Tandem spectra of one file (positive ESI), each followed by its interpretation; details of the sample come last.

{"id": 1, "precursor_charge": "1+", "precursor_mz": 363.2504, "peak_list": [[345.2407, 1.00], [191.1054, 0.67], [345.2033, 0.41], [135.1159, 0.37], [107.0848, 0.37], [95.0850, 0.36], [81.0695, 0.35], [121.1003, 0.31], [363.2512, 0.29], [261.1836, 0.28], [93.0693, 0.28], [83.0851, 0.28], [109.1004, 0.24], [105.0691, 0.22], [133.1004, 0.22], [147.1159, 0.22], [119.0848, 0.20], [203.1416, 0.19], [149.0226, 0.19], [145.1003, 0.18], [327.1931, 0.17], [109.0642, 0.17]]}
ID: Ion formula probably C22H35O4+. This ion alone may not settle the call. Confidence 0.74. RT 10.1 min.
Assigned peaks: 363.2512: C22H35O4+ precursor; 345.2407: C22H33O3+ (H2O lost); 261.1836: C17H25O2+; 203.1416: C14H19O+; 191.1054: C12H15O2+; 149.0226: C8H5O3+; 147.1159: C11H15+; 145.1003: C11H13+; 135.1159: C10H15+; 133.1004: C10H13+; 121.1003: C9H13+; 119.0848: C9H11+; 109.1004: C8H13+; 109.0642: C7H9O+; 107.0848: C8H11+; 105.0691: C8H9+; 95.0850: C7H11+; 93.0693: C7H9+; 83.0851: C6H11+; 81.0695: C6H9+

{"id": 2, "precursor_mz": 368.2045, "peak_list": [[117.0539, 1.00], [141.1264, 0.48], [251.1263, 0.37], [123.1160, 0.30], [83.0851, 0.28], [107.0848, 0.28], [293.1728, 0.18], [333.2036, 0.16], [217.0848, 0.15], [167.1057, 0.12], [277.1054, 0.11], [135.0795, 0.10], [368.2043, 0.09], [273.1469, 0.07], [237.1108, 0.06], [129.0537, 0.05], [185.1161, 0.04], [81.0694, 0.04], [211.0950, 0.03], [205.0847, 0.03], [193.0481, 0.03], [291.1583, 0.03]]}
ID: Ion formula probably C19H30NO6+. Confidence 0.88. RT 10.0 min.
Assigned peaks: 368.2043: C19H30NO6+ precursor; 293.1728: C17H25O4+ (C2H5NO2 lost); 273.1469: C17H21O3+ (C2H9NO3 lost); 251.1263: C14H19O4+; 237.1108: C13H17O4+; 185.1161: C10H17O3+; 167.1057: C10H15O2+; 141.1264: C9H17O+; 135.0795: C9H11O+; 129.0537: C6H9O3+; 123.1160: C9H15+; 117.0539: C5H9O3+; 107.0848: C8H11+; 83.0851: C6H11+

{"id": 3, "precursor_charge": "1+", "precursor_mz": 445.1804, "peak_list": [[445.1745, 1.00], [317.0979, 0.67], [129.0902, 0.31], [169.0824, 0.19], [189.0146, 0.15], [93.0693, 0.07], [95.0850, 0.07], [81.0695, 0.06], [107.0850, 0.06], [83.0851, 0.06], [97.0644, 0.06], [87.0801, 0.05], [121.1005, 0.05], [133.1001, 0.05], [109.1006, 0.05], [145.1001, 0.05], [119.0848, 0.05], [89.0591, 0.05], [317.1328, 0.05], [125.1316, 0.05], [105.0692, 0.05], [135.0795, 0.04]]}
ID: Fragments with one fitting formula: 145.1001 C11H13+, 135.0795 C9H11O+, 133.1001 C10H13+, 129.0902 C7H13O2+, 125.1316 C9H17+, 121.1005 C9H13+, 119.0848 C9H11+, 109.1006 C8H13+, 107.0850 C8H11+, 105.0692 C8H9+, 97.0644 C6H9O+, 95.0850 C7H11+, 93.0693 C7H9+, 89.0591 C4H9O2+, 87.0801 C5H11O+, 83.0851 C6H11+, 81.0695 C6H9+. Formula candidates: C22H30NaO8+ (96% of fragment height). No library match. RT 10.2 min.

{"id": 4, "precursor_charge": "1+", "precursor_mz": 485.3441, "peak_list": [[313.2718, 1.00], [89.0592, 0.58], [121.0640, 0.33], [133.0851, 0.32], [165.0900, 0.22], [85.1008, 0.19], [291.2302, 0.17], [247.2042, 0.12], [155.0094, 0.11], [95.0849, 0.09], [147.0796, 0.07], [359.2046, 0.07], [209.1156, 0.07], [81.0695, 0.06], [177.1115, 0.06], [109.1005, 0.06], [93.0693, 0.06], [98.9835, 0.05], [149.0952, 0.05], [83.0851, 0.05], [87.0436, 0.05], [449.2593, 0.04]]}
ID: [M+H]+ of C27H48O7; a weak lead is CCCCCCCCCc1ccc(OCCOCCOCCOCCOCCOCCO)cc1 or something close to it. Confidence 0.50. RT 10.6 min.
Possible structures for C27H48O7 [M+H]+ (probability): CCCCCCCCCc1ccc(OCCOCCOCCOCCOCCOCCO)cc1, p=11%; CCCCCCC(C)(C)c1ccc(OCCOCCOCCOCCOCCOCCO)cc1, p=11%; none of these, p=78%
Assigned peaks: 359.2046: C18H31O7+; 313.2718: C19H37O3+; 291.2302: C19H31O2+; 247.2042: C17H27O+; 209.1156: C12H17O3+; 165.0900: C10H13O2+; 149.0952: C10H13O+; 147.0796: C10H11O+; 121.0640: C8H9O+; 109.1005: C8H13+; 95.0849: C7H11+; 93.0693: C7H9+; 87.0436: C4H7O2+; 85.1008: C6H13+; 83.0851: C6H11+; 81.0695: C6H9+

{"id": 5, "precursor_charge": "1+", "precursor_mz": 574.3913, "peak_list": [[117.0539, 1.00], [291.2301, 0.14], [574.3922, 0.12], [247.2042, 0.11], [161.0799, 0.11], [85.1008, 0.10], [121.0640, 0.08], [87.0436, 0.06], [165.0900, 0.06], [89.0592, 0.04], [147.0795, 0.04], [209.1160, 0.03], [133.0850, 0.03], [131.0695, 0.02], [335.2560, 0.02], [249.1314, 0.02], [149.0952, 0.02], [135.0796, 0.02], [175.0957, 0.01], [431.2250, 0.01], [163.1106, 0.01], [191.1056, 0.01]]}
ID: [M+NH4]+ of C30H52O9; a weak lead is CCCCCCCCCc1ccc(OCCOCCOCCOCCOCCOCCOCC(=O)OC)cc1 or something close to it. Confidence 0.53. RT 10.8 min.
Possible structures for C30H52O9 [M+NH4]+ (probability): CCCCCCCCCc1ccc(OCCOCCOCCOCCOCCOCCOCC(=O)OC)cc1, p=41%; CCCCCCCCCc1ccc(OCCOCCOCCOCCOCCOCCOCCC(=O)O)cc1, p=19%; none of these, p=40%
Assigned peaks: 574.3922: C30H56NO9+ precursor; 291.2301: C19H31O2+; 247.2042: C17H27O+; 165.0900: C10H13O2+; 161.0799: C7H13O4+; 121.0640: C8H9O+; 117.0539: C5H9O3+; 89.0592: C4H9O2+; 87.0436: C4H7O2+; 85.1008: C6H13+

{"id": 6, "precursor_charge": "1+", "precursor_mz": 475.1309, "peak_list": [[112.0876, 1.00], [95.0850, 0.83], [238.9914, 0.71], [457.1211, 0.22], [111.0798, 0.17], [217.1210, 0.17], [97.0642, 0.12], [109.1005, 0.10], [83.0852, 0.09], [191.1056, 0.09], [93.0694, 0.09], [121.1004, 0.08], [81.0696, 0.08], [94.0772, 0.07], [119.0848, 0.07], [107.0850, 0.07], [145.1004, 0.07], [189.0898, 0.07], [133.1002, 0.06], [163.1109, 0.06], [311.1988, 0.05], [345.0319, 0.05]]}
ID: Mass differences fit H2O to 457.1211. Formula candidates: C22H23N2O10+ (100% of fragment height). If right, neutral C22H22N2O10, [M+H]+. If C22H23N2O10+: peaks explained: 457.1211 C22H21N2O9+, 217.1210 C14H17O2+, 191.1056 C12H15O2+, 189.0898 C12H13O2+, 163.1109 C11H15O+, 145.1004 C11H13+, 133.1002 C10H13+, 121.1004 C9H13+, 119.0848 C9H11+, 111.0798 C7H11O+, 109.1005 C8H13+, 107.0850 C8H11+, 97.0642 C6H9O+, 95.0850 C7H11+, 93.0694 C7H9+, 83.0852 C6H11+, 81.0696 C6H9+. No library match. RT 10.4 min.

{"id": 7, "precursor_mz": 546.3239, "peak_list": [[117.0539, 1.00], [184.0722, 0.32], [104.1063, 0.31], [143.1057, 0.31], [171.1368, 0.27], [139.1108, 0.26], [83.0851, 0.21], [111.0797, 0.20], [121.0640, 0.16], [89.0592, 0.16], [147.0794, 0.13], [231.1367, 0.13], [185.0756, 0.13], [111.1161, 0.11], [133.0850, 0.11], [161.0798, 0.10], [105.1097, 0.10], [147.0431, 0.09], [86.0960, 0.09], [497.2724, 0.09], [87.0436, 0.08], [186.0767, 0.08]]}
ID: Fragments with one fitting formula: 171.1368 C10H19O2+, 161.0798 C7H13O4+, 143.1057 C8H15O2+, 139.1108 C9H15O+, 133.0850 C6H13O3+, 121.0640 C8H9O+, 117.0539 C5H9O3+, 111.1161 C8H15+, 111.0797 C7H11O+, 104.1063 C5H14NO+, 89.0592 C4H9O2+, 87.0436 C4H7O2+, 86.0960 C5H12N+, 83.0851 C6H11+. Commonly read as 104.1063 (choline), 89.0592 (polyethylene glycol unit), though other structures fit. No formula scored well. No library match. RT 9.8 min.

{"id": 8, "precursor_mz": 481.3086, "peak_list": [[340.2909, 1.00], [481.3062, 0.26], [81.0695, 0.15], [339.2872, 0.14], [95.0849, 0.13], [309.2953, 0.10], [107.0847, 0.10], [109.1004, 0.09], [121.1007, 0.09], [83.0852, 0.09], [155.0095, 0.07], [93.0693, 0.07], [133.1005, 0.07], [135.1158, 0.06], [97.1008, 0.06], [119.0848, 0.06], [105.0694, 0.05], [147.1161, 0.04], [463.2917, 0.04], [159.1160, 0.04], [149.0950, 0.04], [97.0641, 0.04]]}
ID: Mass differences fit C2H8NO4P to 340.2909. Fragments with one fitting formula: 135.1158 C10H15+, 133.1005 C10H13+, 121.1007 C9H13+, 119.0848 C9H11+, 109.1004 C8H13+, 107.0847 C8H11+, 97.1008 C7H13+, 95.0849 C7H11+, 93.0693 C7H9+, 83.0852 C6H11+, 81.0695 C6H9+. No formula scored well. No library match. RT 10.1 min.

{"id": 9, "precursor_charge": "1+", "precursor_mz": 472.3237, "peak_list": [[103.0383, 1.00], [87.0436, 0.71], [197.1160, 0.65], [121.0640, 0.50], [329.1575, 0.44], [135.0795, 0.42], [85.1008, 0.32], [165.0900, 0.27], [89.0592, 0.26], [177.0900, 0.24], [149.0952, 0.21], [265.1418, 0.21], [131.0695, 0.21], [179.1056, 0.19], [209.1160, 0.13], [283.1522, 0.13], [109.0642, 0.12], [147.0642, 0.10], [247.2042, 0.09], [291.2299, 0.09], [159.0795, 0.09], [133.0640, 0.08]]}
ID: [M+NH4]+ of C25H42O7; a weak lead is CCCCCCCCCc1ccc(OCCOCCOCCOCCOCC(=O)O)cc1 or something close to it. Confidence 0.52. RT 10.5 min.
Possible structures for C25H42O7 [M+NH4]+ (probability): CCCCCCCCCc1ccc(OCCOCCOCCOCCOCC(=O)O)cc1, p=21%; CCC(C)CCC(CC)c1ccc(OCCOCCOCCOCCOCC(=O)O)cc1, p=9%; CCCCCCC(C)(C)c1ccc(OCCOCCOCCOCCOCC(=O)O)cc1 (in silico), p=5%; none of these, p=65%
Assigned peaks: 329.1575: C16H25O7+; 291.2299: C19H31O2+; 283.1522: C15H23O5+; 247.2042: C17H27O+; 209.1160: C12H17O3+; 197.1160: C11H17O3+; 179.1056: C11H15O2+; 177.0900: C11H13O2+; 165.0900: C10H13O2+; 159.0795: C11H11O+; 149.0952: C10H13O+; 147.0642: C6H11O4+; 135.0795: C9H11O+; 133.0640: C9H9O+; 131.0695: C6H11O3+; 121.0640: C8H9O+; 109.0642: C7H9O+; 103.0383: C4H7O3+; 87.0436: C4H7O2+; 85.1008: C6H13+

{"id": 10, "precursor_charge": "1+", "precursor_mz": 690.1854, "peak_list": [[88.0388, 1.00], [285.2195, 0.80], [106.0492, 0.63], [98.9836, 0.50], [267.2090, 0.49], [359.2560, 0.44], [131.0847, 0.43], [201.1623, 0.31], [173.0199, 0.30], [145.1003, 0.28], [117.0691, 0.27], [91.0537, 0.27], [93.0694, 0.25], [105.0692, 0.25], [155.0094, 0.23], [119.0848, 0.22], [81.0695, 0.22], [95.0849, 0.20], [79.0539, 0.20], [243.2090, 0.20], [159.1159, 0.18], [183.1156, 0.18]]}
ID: Fragments with one fitting formula: 159.1159 C12H15+, 145.1003 C11H13+, 131.0847 C10H11+, 119.0848 C9H11+, 117.0691 C9H9+, 106.0492 C3H8NO3+, 105.0692 C8H9+, 95.0849 C7H11+, 93.0694 C7H9+, 91.0537 C7H7+, 88.0388 C3H6NO2+, 81.0695 C6H9+, 79.0539 C6H7+. Commonly read as 91.0537 (benzyl or tropylium), though other structures fit. Formula candidates: C23H41NNaO19S+ (100% of fragment height). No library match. RT 10.2 min.

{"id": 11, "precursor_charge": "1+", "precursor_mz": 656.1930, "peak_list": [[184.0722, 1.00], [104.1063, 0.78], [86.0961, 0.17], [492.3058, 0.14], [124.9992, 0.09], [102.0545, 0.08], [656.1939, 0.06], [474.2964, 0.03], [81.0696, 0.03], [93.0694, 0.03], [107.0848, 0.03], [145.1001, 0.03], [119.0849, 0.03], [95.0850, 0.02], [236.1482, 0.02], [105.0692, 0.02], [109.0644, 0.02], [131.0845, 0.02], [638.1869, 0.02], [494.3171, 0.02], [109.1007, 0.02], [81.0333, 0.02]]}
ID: Fragments with one fitting formula: 104.1063 C5H14NO+, 102.0545 C4H8NO2+, 86.0961 C5H12N+. Commonly read as 104.1063 (choline), though other structures fit. Formula candidates: C32H34NO14+ (79% of fragment height). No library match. RT 9.9 min.

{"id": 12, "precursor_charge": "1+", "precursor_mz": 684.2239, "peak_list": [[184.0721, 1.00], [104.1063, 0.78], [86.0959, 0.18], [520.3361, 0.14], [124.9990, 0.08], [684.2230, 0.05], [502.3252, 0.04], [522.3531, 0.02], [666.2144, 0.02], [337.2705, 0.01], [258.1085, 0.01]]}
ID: Fragments with one fitting formula: 104.1063 C5H14NO+, 86.0959 C5H12N+. Commonly read as 104.1063 (choline), though other structures fit. No formula scored well. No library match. RT 10.3 min.

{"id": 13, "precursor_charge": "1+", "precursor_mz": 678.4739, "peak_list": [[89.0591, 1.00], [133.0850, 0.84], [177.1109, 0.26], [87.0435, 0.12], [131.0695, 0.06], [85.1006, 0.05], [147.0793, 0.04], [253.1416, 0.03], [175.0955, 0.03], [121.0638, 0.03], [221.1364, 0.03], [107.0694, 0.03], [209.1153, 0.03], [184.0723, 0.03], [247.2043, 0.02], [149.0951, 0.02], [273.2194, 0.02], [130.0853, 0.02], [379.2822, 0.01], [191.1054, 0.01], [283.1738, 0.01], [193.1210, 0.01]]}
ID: [M+NH4]+ of C35H64O11; a weak lead is CCCCCCCCCc1ccc(OCCOCCOCCOCCOCCOCCOCCOCCOCCOCCO)cc1 or something close to it. Confidence 0.52. RT 10.1 min.
Possible structures for C35H64O11 [M+NH4]+ (probability): CCCCCCCCCc1ccc(OCCOCCOCCOCCOCCOCCOCCOCCOCCOCCO)cc1, p=17%; CCCCCCC(C)(C)c1ccc(OCCOCCOCCOCCOCCOCCOCCOCCOCCOCCO)cc1, p=14%; CC(C)CC(C)CC(C)c1ccc(OCCOCCOCCOCCOCCOCCOCCOCCOCCOCCO)cc1, p=6%; none of these, p=63%
Assigned peaks: 177.1109: C8H17O4+; 147.0793: C10H11O+; 133.0850: C6H13O3+; 131.0695: C6H11O3+; 89.0591: C4H9O2+; 87.0435: C4H7O2+; 85.1006: C6H13+

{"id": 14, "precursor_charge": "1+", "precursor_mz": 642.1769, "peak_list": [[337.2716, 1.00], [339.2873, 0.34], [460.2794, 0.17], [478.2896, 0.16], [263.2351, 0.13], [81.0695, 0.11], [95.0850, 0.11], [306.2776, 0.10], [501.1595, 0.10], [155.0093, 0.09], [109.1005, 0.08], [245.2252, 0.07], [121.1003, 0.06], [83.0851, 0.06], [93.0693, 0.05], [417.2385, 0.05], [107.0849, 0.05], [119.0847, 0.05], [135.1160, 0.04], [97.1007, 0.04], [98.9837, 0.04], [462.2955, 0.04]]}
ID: Mass differences fit C2H8NO4P to 501.1595. Fragments with one fitting formula: 121.1003 C9H13+, 109.1005 C8H13+, 95.0850 C7H11+, 93.0693 C7H9+, 83.0851 C6H11+, 81.0695 C6H9+. No formula scored well. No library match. RT 10.3 min.

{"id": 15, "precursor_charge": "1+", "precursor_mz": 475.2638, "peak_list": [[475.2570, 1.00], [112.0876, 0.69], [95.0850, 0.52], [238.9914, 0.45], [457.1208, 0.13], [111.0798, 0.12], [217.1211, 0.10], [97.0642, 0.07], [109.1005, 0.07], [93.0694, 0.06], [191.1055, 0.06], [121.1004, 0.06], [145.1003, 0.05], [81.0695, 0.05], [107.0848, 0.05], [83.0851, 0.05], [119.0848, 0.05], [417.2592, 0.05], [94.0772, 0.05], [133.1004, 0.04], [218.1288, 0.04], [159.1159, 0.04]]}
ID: Fragments with one fitting formula: 159.1159 C12H15+, 145.1003 C11H13+, 133.1004 C10H13+, 121.1004 C9H13+, 119.0848 C9H11+, 111.0798 C7H11O+, 109.1005 C8H13+, 107.0848 C8H11+, 97.0642 C6H9O+, 95.0850 C7H11+, 93.0694 C7H9+, 83.0851 C6H11+, 81.0695 C6H9+. No formula scored well. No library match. RT 10.4 min.

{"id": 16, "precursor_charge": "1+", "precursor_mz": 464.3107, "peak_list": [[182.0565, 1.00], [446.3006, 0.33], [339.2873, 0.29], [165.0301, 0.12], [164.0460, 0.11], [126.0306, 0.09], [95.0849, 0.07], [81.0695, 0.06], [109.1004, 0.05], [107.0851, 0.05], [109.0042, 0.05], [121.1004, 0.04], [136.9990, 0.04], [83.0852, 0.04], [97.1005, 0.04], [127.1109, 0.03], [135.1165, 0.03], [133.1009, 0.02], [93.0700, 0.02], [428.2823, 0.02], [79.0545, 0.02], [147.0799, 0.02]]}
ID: Ion formula probably C23H47NO6P+. Confidence 0.80. RT 10.1 min.
Assigned peaks: 446.3006: C23H45NO5P+ (H2O lost); 339.2873: C21H39O3+; 182.0565: C5H13NO4P+; 165.0301: C5H10O4P+; 164.0460: C5H11NO3P+; 136.9990: C3H6O4P+; 126.0306: C2H9NO3P+; 121.1004: C9H13+; 109.1004: C8H13+; 109.0042: C2H6O3P+; 107.0851: C8H11+; 95.0849: C7H11+; 83.0852: C6H11+; 81.0695: C6H9+

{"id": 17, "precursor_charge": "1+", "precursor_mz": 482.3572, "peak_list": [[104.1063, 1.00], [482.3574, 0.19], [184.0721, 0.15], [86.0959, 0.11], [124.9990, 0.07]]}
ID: Probably LPC O-16:0, C24H52NO6P, as [M+H]+. Confidence 0.84. RT 10.1 min.
Assigned peaks: 482.3574: C24H53NO6P+ precursor; 184.0721: C5H15NO4P+; 124.9990: C2H6O4P+; 104.1063: C5H14NO+; 86.0959: C5H12N+

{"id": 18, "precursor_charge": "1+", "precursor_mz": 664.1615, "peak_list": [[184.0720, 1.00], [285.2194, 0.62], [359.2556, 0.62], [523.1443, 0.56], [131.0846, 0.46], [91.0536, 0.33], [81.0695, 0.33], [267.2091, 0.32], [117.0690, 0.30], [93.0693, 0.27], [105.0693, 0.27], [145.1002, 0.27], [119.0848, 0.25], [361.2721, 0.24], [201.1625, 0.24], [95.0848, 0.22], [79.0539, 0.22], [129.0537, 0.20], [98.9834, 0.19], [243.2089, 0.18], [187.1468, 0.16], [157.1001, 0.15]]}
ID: Mass differences fit C2H8NO4P to 523.1443. Fragments with one fitting formula: 157.1001 C12H13+, 145.1002 C11H13+, 131.0846 C10H11+, 129.0537 C6H9O3+, 119.0848 C9H11+, 117.0690 C9H9+, 105.0693 C8H9+, 95.0848 C7H11+, 93.0693 C7H9+, 91.0536 C7H7+, 81.0695 C6H9+, 79.0539 C6H7+. Commonly read as 91.0536 (benzyl or tropylium), though other structures fit. No formula scored well. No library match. RT 10.1 min.

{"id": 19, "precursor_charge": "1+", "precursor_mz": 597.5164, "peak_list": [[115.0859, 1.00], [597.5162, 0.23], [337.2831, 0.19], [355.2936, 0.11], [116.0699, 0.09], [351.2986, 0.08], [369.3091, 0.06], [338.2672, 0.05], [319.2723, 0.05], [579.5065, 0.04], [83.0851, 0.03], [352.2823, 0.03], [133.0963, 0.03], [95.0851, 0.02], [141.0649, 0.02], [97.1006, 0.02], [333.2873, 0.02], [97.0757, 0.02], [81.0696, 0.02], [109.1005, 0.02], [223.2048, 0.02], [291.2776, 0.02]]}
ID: Likely formula C35H68N2O5 ([M+H]+, ion C35H69N2O5+). Confidence 0.98. RT 10.7 min.
Possible structures for C35H68N2O5 [M+H]+ (probability): CCCCCCCCCCCCC(CC(=O)NC(CCCN)C(=O)O)OC(=O)CCCCCCCCCCCC(C)C (in silico), p=10%; CC(C)CCCCCCCCCCCC(=O)OC(CCCCCCCCCC(C)C)CC(=O)NC(CCCN)C(=O)O (in silico), p=5%; CCCCCCCCCCCCCCC(=O)OC(CCCCCCC)CCCCCCC(=O)NC(CCCN)C(=O)O, p=3%; 5-amino-2-(9-undecanoyloxynonadecanoylamino)pentanoic acid, CCCCCCCCCCC(=O)OC(CCCCCCCCCC)CCCCCCCC(=O)NC(CCCN)C(=O)O, p=3%; none of these, p=79%
Assigned peaks: 597.5162: C35H69N2O5+ precursor; 369.3091: C21H41N2O3+; 355.2936: C20H39N2O3+; 351.2986: C21H39N2O2+; 338.2672: C20H36NO3+; 337.2831: C20H37N2O2+; 319.2723: C20H35N2O+; 116.0699: C5H10NO2+; 115.0859: C5H11N2O+

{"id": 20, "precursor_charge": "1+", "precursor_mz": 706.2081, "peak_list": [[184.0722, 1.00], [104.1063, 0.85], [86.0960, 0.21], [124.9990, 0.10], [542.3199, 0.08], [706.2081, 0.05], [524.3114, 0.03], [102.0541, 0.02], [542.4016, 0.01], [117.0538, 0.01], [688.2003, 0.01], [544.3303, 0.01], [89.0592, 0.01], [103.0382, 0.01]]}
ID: Fragments with one fitting formula: 104.1063 C5H14NO+, 86.0960 C5H12N+. Commonly read as 104.1063 (choline), though other structures fit. No formula scored well. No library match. RT 10.1 min.

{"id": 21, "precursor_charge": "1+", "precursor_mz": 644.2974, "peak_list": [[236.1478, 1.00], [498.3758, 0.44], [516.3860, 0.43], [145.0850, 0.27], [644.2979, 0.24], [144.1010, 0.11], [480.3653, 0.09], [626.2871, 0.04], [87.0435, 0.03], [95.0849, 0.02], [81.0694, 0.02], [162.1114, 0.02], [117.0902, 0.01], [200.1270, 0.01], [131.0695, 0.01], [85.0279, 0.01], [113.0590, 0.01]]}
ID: Fragments with one fitting formula: 145.0850 C7H13O3+, 144.1010 C7H14NO2+. No formula scored well. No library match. RT 9.8 min.

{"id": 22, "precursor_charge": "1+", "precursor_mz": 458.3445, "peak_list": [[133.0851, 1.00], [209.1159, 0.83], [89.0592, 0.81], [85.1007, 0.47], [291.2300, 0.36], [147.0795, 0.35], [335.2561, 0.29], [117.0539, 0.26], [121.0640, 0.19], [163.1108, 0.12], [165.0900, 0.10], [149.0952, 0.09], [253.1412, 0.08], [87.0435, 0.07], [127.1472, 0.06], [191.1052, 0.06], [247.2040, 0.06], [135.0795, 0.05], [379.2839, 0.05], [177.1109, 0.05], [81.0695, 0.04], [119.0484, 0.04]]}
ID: [M+NH4]+ of C25H44O6; a weak lead is CCCCCCCCCc1ccc(OCCOCCOCCOCCOCCO)cc1 or something close to it. Class: Benzene and substituted derivatives. Confidence 0.52. RT 10.2 min.
Possible structures for C25H44O6 [M+NH4]+ (probability): CCCCCCCCCc1ccc(OCCOCCOCCOCCOCCO)cc1, p=34%; CCCCCCC(C)(C)c1ccc(OCCOCCOCCOCCOCCO)cc1, p=27%; none of these, p=39%
Assigned peaks: 247.2040: C17H27O+; 209.1159: C12H17O3+; 191.1052: C12H15O2+; 165.0900: C10H13O2+; 163.1108: C11H15O+; 149.0952: C10H13O+; 147.0795: C10H11O+; 135.0795: C9H11O+; 127.1472: C9H19+; 121.0640: C8H9O+; 117.0539: C5H9O3+; 87.0435: C4H7O2+; 85.1007: C6H13+; 81.0695: C6H9+

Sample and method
Source given for the study: environmental samples
Mass spectrometer: Q Exactive
Preparation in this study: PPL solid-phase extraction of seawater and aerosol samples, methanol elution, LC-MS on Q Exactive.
Time: bloom 3
Extract: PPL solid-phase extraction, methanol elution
Material: seawater dissolved organic matter
Title: IIN - MART2018 Sea Spray Aerosol
